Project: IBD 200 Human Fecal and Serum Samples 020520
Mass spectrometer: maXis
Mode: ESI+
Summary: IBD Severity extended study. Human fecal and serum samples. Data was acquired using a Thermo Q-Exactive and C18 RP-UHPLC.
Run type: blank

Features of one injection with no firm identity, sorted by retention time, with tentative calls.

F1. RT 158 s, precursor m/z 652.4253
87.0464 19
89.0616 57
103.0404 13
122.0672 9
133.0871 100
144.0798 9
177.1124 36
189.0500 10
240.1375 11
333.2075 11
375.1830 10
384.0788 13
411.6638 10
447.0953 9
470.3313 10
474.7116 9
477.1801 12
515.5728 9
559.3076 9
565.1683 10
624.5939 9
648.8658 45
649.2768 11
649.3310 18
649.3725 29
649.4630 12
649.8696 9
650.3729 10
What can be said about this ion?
Ion formula probably C32H62NO12+. The call may need more than this one scan. Some main peaks are unassigned, so the spectrum may be mixed.

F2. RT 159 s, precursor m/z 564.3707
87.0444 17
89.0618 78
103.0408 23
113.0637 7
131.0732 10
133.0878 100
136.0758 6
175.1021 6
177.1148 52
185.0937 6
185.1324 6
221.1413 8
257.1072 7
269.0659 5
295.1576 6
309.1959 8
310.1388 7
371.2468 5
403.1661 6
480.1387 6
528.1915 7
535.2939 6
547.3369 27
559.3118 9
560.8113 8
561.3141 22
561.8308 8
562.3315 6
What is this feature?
Ion formula probably C28H54NO10+. The call may need more than this one scan.
Fragment ions: 87.0444: C4H7O2+; 185.0937: C13H13O+; 185.1324: C14H17+; 269.0659: C12H13O7+; 371.2468: C20H35O6+

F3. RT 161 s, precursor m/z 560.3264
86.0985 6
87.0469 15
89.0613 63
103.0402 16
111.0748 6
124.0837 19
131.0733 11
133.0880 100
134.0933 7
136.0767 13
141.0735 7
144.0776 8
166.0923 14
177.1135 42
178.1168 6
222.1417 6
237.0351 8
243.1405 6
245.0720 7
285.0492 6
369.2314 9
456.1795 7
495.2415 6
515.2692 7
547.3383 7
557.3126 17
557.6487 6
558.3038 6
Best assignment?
Ion formula probably C24H50NO13+.
Fragment ions: 89.0613: C4H9O2+; 103.0402: C4H7O3+; 136.0767: C8H10NO+; 177.1135: C8H17O4+; 243.1405: C16H19O2+; 515.2692: C22H43O13+ (C2H7N lost)
